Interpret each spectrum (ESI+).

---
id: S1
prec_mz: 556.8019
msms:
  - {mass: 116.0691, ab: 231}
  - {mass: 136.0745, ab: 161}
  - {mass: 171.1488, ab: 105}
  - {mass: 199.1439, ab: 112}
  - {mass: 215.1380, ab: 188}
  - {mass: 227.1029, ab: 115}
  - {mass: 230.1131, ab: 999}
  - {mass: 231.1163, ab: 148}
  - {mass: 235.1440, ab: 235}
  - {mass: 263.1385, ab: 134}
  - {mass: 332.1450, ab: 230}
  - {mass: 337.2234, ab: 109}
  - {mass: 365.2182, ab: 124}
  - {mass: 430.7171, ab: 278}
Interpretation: Small ions: 116.0691 C5H10NO2+. Observed at 334 s.

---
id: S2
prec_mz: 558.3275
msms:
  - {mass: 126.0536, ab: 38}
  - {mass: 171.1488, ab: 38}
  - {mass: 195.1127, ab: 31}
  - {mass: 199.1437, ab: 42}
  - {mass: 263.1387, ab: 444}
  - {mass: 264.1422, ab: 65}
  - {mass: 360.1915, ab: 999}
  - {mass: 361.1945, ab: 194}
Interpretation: Likely CC(C)C(N)C(=O)NC(C(=O)N1CCCC1C(=O)N1CCCC1C(=O)NC(Cc1ccccc1)C(=O)O)C(C)C or a close isomer (C29H43N5O6, [M+H]+). Class: Polypeptides. Observed at 315 s.
Assigned peaks: 360.1915 = C19H26N3O4+ | 199.1437 = C10H19N2O2+
Chance of each structure for C29H43N5O6 [M+H]+: CC(C)C(N)C(=O)NC(C(=O)N1CCCC1C(=O)N1CCCC1C(=O)NC(Cc1ccccc1)C(=O)O)C(C)C 79% | not listed 21%

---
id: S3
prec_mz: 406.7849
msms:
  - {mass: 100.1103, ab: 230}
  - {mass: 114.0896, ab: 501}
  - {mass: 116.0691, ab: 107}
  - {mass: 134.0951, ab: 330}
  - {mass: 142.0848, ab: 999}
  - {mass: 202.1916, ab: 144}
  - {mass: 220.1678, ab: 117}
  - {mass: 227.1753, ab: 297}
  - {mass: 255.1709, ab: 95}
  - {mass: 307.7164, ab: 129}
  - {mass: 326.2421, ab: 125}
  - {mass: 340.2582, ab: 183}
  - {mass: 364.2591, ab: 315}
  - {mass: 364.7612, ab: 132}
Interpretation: Small ions: 116.0691 C5H10NO2+, 100.1103 C6H14N+. Observed at 375 s.

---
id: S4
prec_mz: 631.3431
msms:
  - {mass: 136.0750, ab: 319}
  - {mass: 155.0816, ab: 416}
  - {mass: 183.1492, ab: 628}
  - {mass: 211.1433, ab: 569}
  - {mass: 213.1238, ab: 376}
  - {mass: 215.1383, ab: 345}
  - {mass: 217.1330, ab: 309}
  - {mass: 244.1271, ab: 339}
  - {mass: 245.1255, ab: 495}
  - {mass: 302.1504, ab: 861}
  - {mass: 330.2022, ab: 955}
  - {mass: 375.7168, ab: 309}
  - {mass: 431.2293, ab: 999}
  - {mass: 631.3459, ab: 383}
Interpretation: C31H47N6O8+; most likely C31H46N6O8 as [M+H]+. No structure assigned. Class: Polypeptides. This scan alone may not settle the call. Observed at 308 s.
Assigned peaks: 631.3459 = C31H47N6O8+ (precursor) | 431.2293 = C22H31N4O5+ | 245.1255 = C14H17N2O2+ | 244.1271 = C10H18N3O4+ | 217.1330 = C13H17N2O+ | 215.1383 = C10H19N2O3+ | 211.1433 = C11H19N2O2+ | 183.1492 = C10H19N2O+ | 155.0816 = C7H11N2O2+ | 136.0750 = C8H10NO+

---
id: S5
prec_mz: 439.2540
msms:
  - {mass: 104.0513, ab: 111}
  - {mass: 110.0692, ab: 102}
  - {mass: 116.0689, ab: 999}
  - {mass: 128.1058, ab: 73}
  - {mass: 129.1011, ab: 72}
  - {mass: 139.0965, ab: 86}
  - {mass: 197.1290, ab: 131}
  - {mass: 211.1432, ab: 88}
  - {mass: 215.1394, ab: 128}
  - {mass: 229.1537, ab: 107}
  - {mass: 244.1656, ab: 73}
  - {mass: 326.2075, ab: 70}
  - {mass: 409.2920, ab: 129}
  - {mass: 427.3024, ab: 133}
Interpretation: Small ions: 116.0689 C5H10NO2+. Observed at 293 s.

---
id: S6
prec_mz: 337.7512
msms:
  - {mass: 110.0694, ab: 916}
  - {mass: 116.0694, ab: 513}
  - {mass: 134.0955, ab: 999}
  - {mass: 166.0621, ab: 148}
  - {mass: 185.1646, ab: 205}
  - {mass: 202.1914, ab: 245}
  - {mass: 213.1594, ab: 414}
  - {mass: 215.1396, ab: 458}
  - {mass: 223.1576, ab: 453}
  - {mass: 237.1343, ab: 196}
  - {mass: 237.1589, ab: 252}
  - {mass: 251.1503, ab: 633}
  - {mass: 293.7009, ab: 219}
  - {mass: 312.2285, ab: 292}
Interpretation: Small ions: 134.0955 C9H12N+, 116.0694 C5H10NO2+. Observed at 307 s.

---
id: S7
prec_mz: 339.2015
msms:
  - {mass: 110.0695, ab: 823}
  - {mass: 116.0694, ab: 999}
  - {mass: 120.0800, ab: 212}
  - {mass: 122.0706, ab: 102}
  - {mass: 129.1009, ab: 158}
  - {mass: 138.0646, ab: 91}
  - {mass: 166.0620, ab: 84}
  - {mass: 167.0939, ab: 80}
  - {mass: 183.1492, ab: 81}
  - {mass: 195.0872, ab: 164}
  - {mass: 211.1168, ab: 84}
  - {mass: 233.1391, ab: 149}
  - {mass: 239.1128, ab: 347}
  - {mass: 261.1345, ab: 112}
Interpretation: Small ions: 116.0694 C5H10NO2+. Formula candidates: C16H27N4O4+ (score 0.16, explains 100%). Observed at 296 s.

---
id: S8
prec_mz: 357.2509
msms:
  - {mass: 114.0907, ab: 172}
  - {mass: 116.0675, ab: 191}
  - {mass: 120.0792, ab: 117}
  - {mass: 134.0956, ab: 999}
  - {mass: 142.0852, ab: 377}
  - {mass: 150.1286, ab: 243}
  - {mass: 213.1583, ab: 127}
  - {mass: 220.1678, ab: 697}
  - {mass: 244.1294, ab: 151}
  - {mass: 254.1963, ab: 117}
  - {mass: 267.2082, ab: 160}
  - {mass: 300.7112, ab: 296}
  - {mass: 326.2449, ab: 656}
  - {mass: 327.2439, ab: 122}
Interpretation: Small ions: 134.0956 C9H12N+. Formula candidates: C22H33N2O2+ (score 0.22, explains 73%). Observed at 354 s.

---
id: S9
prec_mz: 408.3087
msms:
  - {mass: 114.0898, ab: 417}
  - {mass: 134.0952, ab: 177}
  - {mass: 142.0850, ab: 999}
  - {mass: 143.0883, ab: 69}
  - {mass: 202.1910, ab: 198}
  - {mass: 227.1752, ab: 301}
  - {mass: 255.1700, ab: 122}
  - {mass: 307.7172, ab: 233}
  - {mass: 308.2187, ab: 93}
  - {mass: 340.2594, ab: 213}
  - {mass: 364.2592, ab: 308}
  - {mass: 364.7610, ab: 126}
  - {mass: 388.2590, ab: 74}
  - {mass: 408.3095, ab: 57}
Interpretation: Best ion formula, uncertain: C24H42NO4+. Observed at 370 s.
Assigned peaks: 408.3095 = C24H42NO4+ (precursor) | 340.2594 = C23H34NO+ (CH8O3 lost) | 308.2187 = C18H30NO3+ | 142.0850 = C7H12NO2+ | 134.0952 = C9H12N+ | 114.0898 = C6H12NO+

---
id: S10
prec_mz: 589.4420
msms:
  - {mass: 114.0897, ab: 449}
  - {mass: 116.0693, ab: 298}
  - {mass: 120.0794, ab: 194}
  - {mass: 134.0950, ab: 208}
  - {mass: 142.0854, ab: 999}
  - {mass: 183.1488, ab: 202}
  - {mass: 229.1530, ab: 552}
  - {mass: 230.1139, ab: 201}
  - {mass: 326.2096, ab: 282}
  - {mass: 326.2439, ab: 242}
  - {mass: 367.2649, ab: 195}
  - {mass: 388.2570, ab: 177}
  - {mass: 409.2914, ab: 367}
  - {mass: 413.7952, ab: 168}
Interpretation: Small ions: 116.0693 C5H10NO2+. Observed at 390 s.

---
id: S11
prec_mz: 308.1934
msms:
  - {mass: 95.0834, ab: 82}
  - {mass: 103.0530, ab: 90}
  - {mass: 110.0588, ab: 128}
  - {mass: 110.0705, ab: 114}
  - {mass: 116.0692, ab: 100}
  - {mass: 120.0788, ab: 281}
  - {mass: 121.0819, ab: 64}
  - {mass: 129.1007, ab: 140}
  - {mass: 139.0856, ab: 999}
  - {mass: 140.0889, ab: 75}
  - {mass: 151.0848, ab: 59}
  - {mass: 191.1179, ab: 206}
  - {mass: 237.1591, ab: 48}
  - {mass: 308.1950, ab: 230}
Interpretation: Small ions: 116.0692 C5H10NO2+. Formula candidates: C16H26N3O3+ (score 0.10, explains 93%). Observed at 316 s.

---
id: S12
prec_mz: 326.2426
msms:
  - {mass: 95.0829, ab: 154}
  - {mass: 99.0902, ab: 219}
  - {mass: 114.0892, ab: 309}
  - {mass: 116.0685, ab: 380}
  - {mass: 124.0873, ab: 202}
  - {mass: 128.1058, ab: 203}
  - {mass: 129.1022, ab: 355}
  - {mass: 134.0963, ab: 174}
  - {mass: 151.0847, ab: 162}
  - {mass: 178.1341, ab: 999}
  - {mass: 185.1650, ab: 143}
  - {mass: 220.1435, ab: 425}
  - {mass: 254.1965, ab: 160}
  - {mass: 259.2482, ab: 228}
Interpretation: Small ions: 116.0685 C5H10NO2+, 99.0902 C5H11N2+. Formula candidates: C17H32N3O3+ (score 0.25, explains 91%). Observed at 355 s.

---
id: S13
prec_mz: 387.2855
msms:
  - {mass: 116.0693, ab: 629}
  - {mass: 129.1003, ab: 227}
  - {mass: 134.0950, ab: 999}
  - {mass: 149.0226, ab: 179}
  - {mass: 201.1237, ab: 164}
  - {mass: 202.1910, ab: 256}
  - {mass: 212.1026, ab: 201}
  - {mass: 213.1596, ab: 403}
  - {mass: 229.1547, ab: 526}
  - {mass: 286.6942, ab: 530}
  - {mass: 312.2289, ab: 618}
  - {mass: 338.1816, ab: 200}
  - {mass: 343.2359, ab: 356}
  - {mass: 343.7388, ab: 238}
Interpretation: Small ions: 116.0693 C5H10NO2+. Observed at 330 s.

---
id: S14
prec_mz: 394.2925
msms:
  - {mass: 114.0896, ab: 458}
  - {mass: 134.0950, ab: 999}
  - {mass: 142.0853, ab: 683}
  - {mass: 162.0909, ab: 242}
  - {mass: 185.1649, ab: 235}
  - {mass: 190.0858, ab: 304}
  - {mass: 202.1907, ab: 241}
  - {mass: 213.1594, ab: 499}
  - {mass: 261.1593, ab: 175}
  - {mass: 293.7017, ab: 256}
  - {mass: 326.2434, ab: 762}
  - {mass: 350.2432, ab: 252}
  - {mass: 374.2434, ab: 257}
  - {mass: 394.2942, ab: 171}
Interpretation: Formula candidates: C23H40NO4+ (score 0.67, explains 66%). Under C23H40NO4+: fragment formulas: 326.2434 C22H32NO+, 213.1594 C16H21+, 190.0858 C11H12NO2+, 162.0909 C10H12NO+, 142.0853 C7H12NO2+, 134.0950 C9H12N+, 114.0896 C6H12NO+. Observed at 349 s.

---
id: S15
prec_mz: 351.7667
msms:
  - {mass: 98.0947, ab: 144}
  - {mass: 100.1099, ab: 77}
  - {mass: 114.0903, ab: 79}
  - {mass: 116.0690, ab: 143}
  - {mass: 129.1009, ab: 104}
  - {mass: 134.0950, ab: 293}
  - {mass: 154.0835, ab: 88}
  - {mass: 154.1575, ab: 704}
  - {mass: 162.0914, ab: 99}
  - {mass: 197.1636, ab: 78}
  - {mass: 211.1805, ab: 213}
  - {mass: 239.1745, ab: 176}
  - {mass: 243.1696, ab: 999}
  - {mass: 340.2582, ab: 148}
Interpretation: Small ions: 116.0690 C5H10NO2+, 100.1099 C6H14N+, 98.0947 C6H12N+. Observed at 335 s.

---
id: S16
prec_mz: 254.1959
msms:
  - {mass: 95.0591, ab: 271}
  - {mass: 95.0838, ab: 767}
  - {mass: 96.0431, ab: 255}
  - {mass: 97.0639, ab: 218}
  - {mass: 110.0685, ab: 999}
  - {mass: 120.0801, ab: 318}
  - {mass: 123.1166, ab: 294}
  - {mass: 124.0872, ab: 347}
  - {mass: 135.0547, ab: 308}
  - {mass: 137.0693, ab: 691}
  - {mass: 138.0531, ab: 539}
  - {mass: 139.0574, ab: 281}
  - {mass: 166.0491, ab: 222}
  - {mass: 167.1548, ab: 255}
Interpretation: Small ions: 123.1166 C9H15+. Observed at 291 s.

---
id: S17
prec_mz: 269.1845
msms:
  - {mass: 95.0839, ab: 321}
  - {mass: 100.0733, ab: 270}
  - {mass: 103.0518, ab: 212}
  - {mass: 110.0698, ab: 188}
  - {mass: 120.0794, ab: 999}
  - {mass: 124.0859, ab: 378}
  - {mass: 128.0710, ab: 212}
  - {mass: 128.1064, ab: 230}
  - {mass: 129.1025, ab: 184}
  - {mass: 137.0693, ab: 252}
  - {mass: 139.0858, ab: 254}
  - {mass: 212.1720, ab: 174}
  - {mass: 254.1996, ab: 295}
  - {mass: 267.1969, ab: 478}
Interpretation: Small ions: 129.1025 C6H13N2O+, 128.0710 C6H10NO2+. Observed at 317 s.

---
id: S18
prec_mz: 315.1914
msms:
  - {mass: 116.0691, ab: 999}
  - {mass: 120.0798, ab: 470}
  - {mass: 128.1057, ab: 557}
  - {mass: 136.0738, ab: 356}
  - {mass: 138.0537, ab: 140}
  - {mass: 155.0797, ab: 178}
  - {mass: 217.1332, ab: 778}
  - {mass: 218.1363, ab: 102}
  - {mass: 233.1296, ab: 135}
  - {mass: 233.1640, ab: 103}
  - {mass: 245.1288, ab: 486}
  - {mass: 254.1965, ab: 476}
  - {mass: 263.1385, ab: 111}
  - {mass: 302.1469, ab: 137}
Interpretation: Small ions: 116.0691 C5H10NO2+. Formula candidates: C15H27N2O5+ (score 0.13, explains 89%). Observed at 321 s.

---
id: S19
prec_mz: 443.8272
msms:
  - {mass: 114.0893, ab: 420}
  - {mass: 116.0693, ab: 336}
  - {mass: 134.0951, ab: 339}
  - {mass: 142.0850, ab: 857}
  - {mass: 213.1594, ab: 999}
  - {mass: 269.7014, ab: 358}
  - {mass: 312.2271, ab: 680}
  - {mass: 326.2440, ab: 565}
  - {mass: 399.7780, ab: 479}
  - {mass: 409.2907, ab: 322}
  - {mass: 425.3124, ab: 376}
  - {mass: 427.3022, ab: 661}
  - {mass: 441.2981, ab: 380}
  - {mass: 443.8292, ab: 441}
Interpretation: Small ions: 116.0693 C5H10NO2+. Observed at 368 s.

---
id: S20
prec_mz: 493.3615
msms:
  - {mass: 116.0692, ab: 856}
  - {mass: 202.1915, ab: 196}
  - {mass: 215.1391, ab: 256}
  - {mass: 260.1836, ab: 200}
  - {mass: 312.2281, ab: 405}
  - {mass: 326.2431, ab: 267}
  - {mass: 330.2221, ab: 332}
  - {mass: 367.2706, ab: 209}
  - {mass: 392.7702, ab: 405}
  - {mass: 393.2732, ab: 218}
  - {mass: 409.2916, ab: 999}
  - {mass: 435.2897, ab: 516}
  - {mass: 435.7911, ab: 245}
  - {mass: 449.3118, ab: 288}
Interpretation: Small ions: 116.0692 C5H10NO2+. Formula candidates: C28H49N2O5+ (score 0.14, explains 86%). Observed at 382 s.

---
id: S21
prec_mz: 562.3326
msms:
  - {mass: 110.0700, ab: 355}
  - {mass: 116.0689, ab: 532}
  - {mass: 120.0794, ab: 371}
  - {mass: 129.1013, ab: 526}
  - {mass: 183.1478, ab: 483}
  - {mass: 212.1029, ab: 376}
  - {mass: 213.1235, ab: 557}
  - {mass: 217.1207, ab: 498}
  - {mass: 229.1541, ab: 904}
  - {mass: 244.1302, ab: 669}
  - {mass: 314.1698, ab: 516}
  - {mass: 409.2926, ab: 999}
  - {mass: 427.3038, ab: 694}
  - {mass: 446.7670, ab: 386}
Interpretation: Small ions: 116.0689 C5H10NO2+. Observed at 295 s.

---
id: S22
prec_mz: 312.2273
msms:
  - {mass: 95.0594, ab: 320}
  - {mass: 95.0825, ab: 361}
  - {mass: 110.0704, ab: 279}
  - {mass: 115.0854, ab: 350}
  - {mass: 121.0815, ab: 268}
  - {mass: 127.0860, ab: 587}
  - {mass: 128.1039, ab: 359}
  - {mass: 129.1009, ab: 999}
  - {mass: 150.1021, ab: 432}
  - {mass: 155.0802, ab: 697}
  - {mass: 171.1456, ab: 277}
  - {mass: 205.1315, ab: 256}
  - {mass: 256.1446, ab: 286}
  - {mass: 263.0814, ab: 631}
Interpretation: Small ions: 115.0854 C5H11N2O+. Observed at 346 s.

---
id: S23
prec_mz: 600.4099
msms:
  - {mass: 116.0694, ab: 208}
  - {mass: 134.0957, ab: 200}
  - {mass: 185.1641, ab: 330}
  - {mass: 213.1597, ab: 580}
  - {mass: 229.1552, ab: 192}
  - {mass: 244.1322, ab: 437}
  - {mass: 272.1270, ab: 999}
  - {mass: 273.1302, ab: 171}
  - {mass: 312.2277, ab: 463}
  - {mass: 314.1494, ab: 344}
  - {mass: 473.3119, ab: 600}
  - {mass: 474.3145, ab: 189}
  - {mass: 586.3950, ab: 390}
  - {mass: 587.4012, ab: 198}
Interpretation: Small ions: 134.0957 C9H12N+, 116.0694 C5H10NO2+. Observed at 356 s.

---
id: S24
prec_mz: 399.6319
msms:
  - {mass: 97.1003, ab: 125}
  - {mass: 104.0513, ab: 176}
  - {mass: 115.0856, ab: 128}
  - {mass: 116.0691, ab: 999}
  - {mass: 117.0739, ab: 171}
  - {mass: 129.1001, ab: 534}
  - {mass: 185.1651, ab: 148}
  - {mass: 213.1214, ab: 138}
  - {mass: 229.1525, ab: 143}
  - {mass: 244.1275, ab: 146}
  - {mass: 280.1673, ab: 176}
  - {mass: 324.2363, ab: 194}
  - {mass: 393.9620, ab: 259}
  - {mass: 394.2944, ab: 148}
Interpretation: Small ions: 116.0691 C5H10NO2+, 115.0856 C5H11N2O+, 97.1003 C7H13+. Observed at 309 s.

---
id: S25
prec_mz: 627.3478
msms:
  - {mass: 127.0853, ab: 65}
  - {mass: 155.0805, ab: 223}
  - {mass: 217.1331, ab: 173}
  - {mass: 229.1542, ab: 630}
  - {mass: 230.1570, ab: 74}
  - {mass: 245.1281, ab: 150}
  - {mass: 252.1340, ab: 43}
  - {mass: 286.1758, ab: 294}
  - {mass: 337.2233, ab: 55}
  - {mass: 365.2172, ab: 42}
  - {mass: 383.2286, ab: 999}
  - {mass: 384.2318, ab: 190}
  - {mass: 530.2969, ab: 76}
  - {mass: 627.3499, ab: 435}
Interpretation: Likely Isoleucine, L-prolyl-phenylalanyl-prolylglycyl-prolyl-, CCC(C)C(NC(=O)C1CCCN1C(=O)CNC(=O)C1CCCN1C(=O)C(Cc1ccccc1)NC(=O)C1CCCN1)C(=O)O or a close isomer (C32H46N6O7, [M+H]+). Class: Polypeptides. Observed at 314 s.
Assigned peaks: 627.3499 = C32H47N6O7+ (precursor) | 530.2969 = C27H40N5O6+ (C5H7NO lost) | 217.1331 = C13H17N2O+ | 155.0805 = C7H11N2O2+ | 127.0853 = C6H11N2O+
Chance of each structure for C32H46N6O7 [M+H]+: Isoleucine, L-prolyl-phenylalanyl-prolylglycyl-prolyl-, CCC(C)C(NC(=O)C1CCCN1C(=O)CNC(=O)C1CCCN1C(=O)C(Cc1ccccc1)NC(=O)C1CCCN1)C(=O)O 71% | CC(C)CC(NC(=O)C1CCCN1C(=O)CNC(=O)C1CCCN1C(=O)C(Cc1ccccc1)NC(=O)C1CCCN1)C(=O)O (in silico) 3% | not listed 26%

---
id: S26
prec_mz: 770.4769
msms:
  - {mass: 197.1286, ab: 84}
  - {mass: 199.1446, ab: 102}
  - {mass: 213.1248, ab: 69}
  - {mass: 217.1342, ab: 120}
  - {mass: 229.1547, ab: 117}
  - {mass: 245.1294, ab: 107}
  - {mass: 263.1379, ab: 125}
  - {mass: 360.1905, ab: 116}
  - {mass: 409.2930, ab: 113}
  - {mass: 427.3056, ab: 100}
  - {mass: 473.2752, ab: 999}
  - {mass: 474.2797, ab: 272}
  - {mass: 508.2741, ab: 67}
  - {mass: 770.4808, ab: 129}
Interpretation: C40H64N7O8+; most likely C40H63N7O8 as [M+H]+. No structure assigned. Class: Polypeptides. Observed at 386 s.
Assigned peaks: 770.4808 = C40H64N7O8+ (precursor) | 245.1294 = C19H17+ | 213.1248 = C15H17O+ | 199.1446 = C15H19+
Chance of each structure for C40H63N7O8 [M+H]+: CC(C)CC(NC(=O)C(Cc1ccccc1)NC(=O)C1CCCN1C(=O)C1CCCN1C(=O)C(NC(=O)C(NC(=O)C(N)C(C)C)C(C)C)C(C)C)C(=O)O (in silico) 15% | not listed 85%

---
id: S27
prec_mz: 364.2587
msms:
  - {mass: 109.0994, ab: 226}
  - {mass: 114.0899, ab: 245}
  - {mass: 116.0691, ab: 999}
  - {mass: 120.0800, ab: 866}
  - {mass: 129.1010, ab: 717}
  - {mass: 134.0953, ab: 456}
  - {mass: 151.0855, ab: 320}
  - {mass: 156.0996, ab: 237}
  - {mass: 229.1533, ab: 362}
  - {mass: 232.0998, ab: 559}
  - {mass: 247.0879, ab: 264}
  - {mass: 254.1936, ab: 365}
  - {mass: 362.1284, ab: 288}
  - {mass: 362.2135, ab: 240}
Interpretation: Small ions: 120.0800 C8H10N+, 116.0691 C5H10NO2+. Commonly read as 120.0800 (phenylalanine immonium), though other structures fit. Formula candidates: C20H34N3O3+ (score 0.19, explains 73%). Observed at 373 s.

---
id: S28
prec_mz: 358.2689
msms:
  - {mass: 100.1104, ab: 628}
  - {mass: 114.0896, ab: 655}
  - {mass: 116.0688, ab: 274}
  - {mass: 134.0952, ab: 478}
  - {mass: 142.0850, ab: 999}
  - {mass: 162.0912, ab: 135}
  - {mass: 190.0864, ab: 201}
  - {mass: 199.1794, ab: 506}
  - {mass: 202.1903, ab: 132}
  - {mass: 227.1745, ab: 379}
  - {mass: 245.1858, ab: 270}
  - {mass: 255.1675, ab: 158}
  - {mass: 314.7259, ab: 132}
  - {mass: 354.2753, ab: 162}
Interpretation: Small ions: 116.0688 C5H10NO2+, 100.1104 C6H14N+. Formula candidates: C18H36N3O4+ (score 0.35, explains 83%). Observed at 350 s.

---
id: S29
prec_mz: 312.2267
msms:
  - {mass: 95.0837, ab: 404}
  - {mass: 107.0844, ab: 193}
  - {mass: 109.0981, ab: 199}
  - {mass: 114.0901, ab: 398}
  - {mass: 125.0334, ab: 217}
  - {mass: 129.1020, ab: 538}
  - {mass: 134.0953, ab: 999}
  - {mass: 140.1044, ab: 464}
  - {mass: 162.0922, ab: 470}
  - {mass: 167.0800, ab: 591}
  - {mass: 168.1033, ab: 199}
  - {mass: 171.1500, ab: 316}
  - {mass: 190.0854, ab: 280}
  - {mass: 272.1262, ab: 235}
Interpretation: Formula candidates: C16H30N3O3+ (score 0.09, explains 60%). Observed at 378 s.

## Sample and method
Organism or sample type: Xenorhabdus
Mass spectrometer: impact
Preparation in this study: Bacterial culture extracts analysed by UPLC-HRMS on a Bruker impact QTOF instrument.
Dataset: Xenorhabdus Photorhabdus GoetheUni
Accession: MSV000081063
